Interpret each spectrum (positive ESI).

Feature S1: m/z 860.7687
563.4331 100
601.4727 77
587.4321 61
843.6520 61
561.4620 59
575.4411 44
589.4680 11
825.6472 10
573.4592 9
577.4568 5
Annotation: Tentative composition C54H102NO6+. Much of the strong signal is not assigned to this ion. It comes off at 27.4 min.

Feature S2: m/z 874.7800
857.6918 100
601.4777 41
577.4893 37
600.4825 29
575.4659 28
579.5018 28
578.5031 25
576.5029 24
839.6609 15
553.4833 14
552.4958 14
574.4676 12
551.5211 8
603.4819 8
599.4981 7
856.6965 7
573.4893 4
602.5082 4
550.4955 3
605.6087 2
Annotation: Composition C55H104NO6+; not identified further. A better scan would help confirm this. Much of the strong signal is not assigned to this ion. It comes off at 27.4 min.

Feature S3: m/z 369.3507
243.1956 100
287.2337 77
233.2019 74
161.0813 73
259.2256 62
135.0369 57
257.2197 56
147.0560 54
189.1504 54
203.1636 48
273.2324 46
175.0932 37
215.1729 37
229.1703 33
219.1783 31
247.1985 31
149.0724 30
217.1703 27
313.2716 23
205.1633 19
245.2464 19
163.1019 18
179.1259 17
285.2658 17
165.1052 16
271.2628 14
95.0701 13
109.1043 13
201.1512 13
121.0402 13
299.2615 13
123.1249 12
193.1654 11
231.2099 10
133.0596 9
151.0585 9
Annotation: Composition C27H45+; not identified further. A better scan would help confirm this. Much of the strong signal is not assigned to this ion. It comes off at 27.5 min.

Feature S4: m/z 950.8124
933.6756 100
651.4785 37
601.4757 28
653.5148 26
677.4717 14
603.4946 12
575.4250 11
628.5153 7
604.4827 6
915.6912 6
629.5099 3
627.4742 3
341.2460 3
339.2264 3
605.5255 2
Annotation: Tentative composition C61H108NO6+. A better scan would help confirm this. Much of the strong signal is not assigned to this ion. It comes off at 27.4 min.

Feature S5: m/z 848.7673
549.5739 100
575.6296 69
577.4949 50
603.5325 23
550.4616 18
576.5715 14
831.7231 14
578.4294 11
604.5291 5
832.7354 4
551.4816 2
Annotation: Tentative composition C53H102NO6+. It comes off at 27.5 min.

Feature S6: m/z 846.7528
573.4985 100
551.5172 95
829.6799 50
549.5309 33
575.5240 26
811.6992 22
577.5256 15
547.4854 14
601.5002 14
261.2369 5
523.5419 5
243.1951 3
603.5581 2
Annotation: Composition C53H100NO6+; not identified further. A better scan would help confirm this. It comes off at 27.4 min.

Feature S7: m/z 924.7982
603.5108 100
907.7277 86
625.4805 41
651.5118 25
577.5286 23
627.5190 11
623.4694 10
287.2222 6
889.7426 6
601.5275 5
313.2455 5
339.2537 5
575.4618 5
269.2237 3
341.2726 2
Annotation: Tentative composition C59H106NO6+. Much of the strong signal is not assigned to this ion. It comes off at 27.5 min.

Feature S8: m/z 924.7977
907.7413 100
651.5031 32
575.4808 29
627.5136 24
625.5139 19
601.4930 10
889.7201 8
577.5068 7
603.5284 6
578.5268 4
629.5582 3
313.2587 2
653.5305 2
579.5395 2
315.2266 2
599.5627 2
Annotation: Composition C59H106NO6+; not identified further. Much of the strong signal is not assigned to this ion. It comes off at 27.4 min.

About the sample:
Organism: Homo sapiens
MS platform: LTQ Velos ETD
Study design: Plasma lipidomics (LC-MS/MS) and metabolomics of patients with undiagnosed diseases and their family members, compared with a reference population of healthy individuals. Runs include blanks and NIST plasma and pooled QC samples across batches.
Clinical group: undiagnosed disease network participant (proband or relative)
Method: LC-MS/MS lipidomics, positive mode
Material: blood plasma
Title: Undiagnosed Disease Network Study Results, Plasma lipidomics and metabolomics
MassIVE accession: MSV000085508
